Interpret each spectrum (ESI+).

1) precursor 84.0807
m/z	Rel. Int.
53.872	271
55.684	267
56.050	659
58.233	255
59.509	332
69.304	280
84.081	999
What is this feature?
Composition C5H10N+; not identified further. A better scan would help confirm this. The spectrum may be mixed. Elutes at 2.1 min. Collision energy 53.

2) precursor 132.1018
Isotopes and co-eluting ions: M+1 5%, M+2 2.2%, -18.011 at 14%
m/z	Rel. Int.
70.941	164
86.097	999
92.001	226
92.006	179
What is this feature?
Ion C6H14NO2+, likely [M+H]+ of C6H13NO2; structure open. Likely class: Carboxylic acids and derivatives. Elutes at 2.1 min. Collision energy 53.
Annotated peaks: m/z 86.097 C5H12N+ (CH2O2 lost)
Chance of each structure for C6H13NO2 [M+H]+: Isoleucine, CCC(C)C(N)C(=O)O 0.27; Leucine, CC(C)CC(N)C(=O)O 0.06; something else 0.67

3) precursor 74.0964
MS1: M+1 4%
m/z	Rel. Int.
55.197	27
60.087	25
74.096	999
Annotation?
Composition C4H12N+; not identified further. A better scan would help confirm this. Elutes at 2.0 min. Collision energy 53.

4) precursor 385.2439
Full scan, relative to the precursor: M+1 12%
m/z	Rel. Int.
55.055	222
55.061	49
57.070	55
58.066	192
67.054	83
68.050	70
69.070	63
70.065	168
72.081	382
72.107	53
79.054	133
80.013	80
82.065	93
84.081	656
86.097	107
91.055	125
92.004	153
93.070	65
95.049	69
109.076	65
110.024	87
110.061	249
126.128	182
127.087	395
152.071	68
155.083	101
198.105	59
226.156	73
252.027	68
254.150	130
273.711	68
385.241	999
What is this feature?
Fragments with one fitting formula: 152.071 C8H10NO2+, 127.087 C6H11N2O+, 126.128 C8H16N+, 110.061 C6H8NO+, 110.024 C5H4NO2+, 109.076 C6H9N2+, 95.049 C6H7O+, 93.070 C7H9+, 91.055 C7H7+, 86.097 C5H12N+, 84.081 C5H10N+, 82.065 C5H8N+, 80.013 C4H2NO+, 79.054 C6H7+, 72.081 C4H10N+, 70.065 C4H8N+, 69.070 C5H9+, 68.050 C4H6N+, 67.054 C5H7+, 58.066 C3H8N+, 57.070 C4H9+, 55.055 C4H7+. Commonly read as 91.055 (benzyl or tropylium), 86.097 (leucine or isoleucine immonium), 84.081 (lysine or pipecolate immonium), though other structures fit. Formula candidates: C18H33N4O5+, score 0.24. Elutes at 2.2 min. Collision energy 53.

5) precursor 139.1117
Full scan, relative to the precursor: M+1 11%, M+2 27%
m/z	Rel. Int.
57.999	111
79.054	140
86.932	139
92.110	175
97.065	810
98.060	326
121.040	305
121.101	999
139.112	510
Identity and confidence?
Ion C9H15O+, likely [M+H]+ of C9H14O; structure open. Elutes at 2.2 min. Collision energy 53.
Annotated peaks: m/z 79.054 C6H7+ (C3H8O lost); m/z 97.065 C6H9O+ (C3H6 lost); m/z 121.101 C9H13+ (H2O lost); m/z 139.112 C9H15O+ (precursor)
Chance of each structure for C9H14O [M+H]+: Isophorone, CC1=CC(=O)CC(C)(C)C1 0.37; something else 0.63

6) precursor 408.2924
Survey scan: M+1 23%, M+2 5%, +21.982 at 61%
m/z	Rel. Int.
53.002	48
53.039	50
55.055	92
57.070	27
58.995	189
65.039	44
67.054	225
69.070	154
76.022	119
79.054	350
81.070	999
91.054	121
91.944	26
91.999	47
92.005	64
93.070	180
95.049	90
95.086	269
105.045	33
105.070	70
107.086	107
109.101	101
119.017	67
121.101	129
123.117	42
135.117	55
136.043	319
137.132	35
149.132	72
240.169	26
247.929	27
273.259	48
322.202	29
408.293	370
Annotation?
Ion C24H42NO2S+, likely [M+H]+ of C24H41NO2S; structure open. Elutes at 2.1 min. Collision energy 53.
Annotated peaks: m/z 53.002 C3HO+; m/z 53.039 C4H5+; m/z 55.055 C4H7+; m/z 58.995 C2H3S+; m/z 65.039 C5H5+; m/z 67.054 C5H7+; m/z 69.070 C5H9+; m/z 76.022 C2H6NS+; m/z 79.054 C6H7+; m/z 81.070 C6H9+; m/z 91.054 C7H7+; m/z 93.070 C7H9+; m/z 95.049 C6H7O+; m/z 95.086 C7H11+; m/z 105.070 C8H9+; m/z 107.086 C8H11+; m/z 109.101 C8H13+; m/z 119.017 C4H7O2S+; m/z 121.101 C9H13+; m/z 123.117 C9H15+; m/z 135.117 C10H15+; m/z 136.043 C4H10NO2S+; m/z 149.132 C11H17+; m/z 408.293 C24H42NO2S+ (precursor)
Chance of each structure for C24H41NO2S [M+H]+: COC(=O)C(N)CSCC=C(C)CCC=C(C)CCC=C(C)CCC=C(C)C 0.35; COC(=O)C(CS)NCC=C(C)CCC=C(C)CCC=C(C)CCC=C(C)C 0.04; COC(=O)C(N)CSC(C=C(C)CCC=C(C)C)CC=C(C)CCC=C(C)C 0.03; something else 0.58

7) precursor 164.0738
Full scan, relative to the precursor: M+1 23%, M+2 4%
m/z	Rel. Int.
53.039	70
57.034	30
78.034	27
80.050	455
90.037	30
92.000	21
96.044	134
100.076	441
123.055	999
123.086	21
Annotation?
Fragments with one fitting formula: 100.076 C5H10NO+. Elutes at 2.1 min. Collision energy 53.

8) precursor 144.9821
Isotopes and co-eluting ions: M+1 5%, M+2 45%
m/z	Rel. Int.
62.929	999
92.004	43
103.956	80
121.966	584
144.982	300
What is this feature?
Likely inorganic or metal-containing ion. Elutes at 2.0 min. Collision energy 53.

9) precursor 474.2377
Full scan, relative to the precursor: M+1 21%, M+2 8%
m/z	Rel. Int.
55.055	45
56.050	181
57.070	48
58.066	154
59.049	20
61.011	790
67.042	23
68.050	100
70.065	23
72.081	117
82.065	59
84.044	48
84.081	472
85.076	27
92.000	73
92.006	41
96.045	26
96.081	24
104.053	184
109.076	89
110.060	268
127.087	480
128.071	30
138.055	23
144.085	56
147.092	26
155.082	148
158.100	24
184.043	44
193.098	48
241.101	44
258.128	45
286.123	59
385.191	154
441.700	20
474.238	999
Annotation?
Fragments with one fitting formula: 155.082 C7H11N2O2+, 127.087 C6H11N2O+, 110.060 C6H8NO+, 109.076 C6H9N2+, 84.081 C5H10N+, 84.044 C4H6NO+, 82.065 C5H8N+, 72.081 C4H10N+, 68.050 C4H6N+, 58.066 C3H8N+, 57.070 C4H9+, 56.050 C3H6N+, 55.055 C4H7+. Commonly read as 84.081 (lysine or pipecolate immonium), though other structures fit. Formula candidates: C20H36N5O6S+, score 0.34. Elutes at 2.2 min. Collision energy 53.

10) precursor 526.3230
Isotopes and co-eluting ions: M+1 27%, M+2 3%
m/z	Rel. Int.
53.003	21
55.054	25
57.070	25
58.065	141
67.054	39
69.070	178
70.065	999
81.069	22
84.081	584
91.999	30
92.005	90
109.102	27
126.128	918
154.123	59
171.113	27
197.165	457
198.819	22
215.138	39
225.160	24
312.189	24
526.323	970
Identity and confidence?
Fragments with one fitting formula: 154.123 C9H16NO+, 126.128 C8H16N+, 84.081 C5H10N+, 70.065 C4H8N+, 69.070 C5H9+, 58.065 C3H8N+. Commonly read as 84.081 (lysine or pipecolate immonium), 70.065 (proline immonium), though other structures fit. Elutes at 2.2 min. Collision energy 53.

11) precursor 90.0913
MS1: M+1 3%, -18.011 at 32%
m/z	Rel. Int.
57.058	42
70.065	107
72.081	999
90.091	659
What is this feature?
[M+H]+ of C4H11NO, probably Dimethylethanolamine, CN(C)CCO. Elutes at 2.2 min. Collision energy 53.
Annotated peaks: m/z 72.081 C4H10N+ (H2O lost); m/z 90.091 C4H12NO+ (precursor)
Chance of each structure for C4H11NO [M+H]+: Dimethylethanolamine, CN(C)CCO 0.77; something else 0.23

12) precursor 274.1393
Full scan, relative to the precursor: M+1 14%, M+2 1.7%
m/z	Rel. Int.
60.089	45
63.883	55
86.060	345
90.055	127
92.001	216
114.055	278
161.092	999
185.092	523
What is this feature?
[M+H]+ of C11H19N3O5; probably CC(=O)NC(C)C(=O)NC(C)C(=O)NC(C)C(=O)O or a near isomer. Elutes at 2.2 min. Collision energy 53.
Annotated peaks: m/z 86.060 C4H8NO+; m/z 90.055 C3H8NO2+; m/z 92.001 C4N2O+•; m/z 114.055 C5H8NO2+; m/z 161.092 C6H13N2O3+; m/z 185.092 C8H13N2O3+ (C3H7NO2 lost)
Chance of each structure for C11H19N3O5 [M+H]+: CC(=O)NC(C)C(=O)NC(C)C(=O)NC(C)C(=O)O 0.72; something else 0.28

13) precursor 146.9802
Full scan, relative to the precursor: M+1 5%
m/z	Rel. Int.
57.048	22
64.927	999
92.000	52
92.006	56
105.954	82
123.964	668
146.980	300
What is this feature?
Likely inorganic or metal-containing ion. Elutes at 2.1 min. Collision energy 53.

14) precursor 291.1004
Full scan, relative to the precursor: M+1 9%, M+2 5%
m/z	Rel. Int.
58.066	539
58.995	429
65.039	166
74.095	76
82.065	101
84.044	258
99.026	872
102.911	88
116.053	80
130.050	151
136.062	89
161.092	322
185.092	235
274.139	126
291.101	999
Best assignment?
Best ion formula, uncertain: C11H19N2O5S+. Elutes at 2.2 min. Collision energy 53.
Annotated peaks: m/z 58.066 C3H8N+; m/z 58.995 C2H3S+; m/z 65.039 C5H5+; m/z 82.065 C5H8N+; m/z 84.044 C4H6NO+; m/z 99.026 C5H7S+; m/z 116.053 C5H10NS+; m/z 130.050 C5H8NO3+; m/z 161.092 C6H13N2O3+; m/z 185.092 C8H13N2O3+; m/z 291.101 C11H19N2O5S+ (precursor)
Chance of each structure for C11H18N2O5S [M+H]+: CC1(C)NC(C(=O)NC(CCC(=O)O)C(=O)O)CS1 (in silico) 0.16; something else 0.84

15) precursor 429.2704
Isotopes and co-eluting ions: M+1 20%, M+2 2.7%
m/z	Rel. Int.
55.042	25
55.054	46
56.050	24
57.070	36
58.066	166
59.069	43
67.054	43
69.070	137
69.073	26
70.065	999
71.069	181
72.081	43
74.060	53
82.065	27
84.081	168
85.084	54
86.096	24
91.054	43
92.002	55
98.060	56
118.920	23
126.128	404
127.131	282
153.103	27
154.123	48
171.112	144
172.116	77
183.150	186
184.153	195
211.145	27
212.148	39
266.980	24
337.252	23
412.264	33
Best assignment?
Best ion formula, uncertain: C20H37N4O6+. This spectrum alone may not be enough to confirm it. Elutes at 2.0 min. Collision energy 53.
Annotated peaks: m/z 55.054 C4H7+; m/z 58.066 C3H8N+; m/z 67.054 C5H7+; m/z 69.070 C5H9+; m/z 70.065 C4H8N+; m/z 72.081 C4H10N+; m/z 74.060 C3H8NO+; m/z 84.081 C5H10N+; m/z 91.054 C7H7+; m/z 98.060 C5H8NO+; m/z 126.128 C8H16N+; m/z 154.123 C9H16NO+; m/z 171.112 C8H15N2O2+; m/z 183.150 C10H19N2O+

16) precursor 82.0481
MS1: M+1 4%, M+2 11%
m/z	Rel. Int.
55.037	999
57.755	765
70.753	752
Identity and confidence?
Composition C4H5N2+; not identified further. What was isolated is the M+1 isotope of that ion. Elutes at 2.2 min. Collision energy 53.

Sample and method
Organism or sample type: Mus musculus
MS platform: Thermo Q Exactive Orbitrap
Treatment: intracerebroventricular leptin
Dose: 3 µg per mouse
Material: duodenum intestinal content
Time: 4 h after injection
Sample metadata: chromatography: HILIC; Merck SeQuant ZIC-HILIC (150 x 2.1 mm, 5 µm); sample source: Intestinal content
Data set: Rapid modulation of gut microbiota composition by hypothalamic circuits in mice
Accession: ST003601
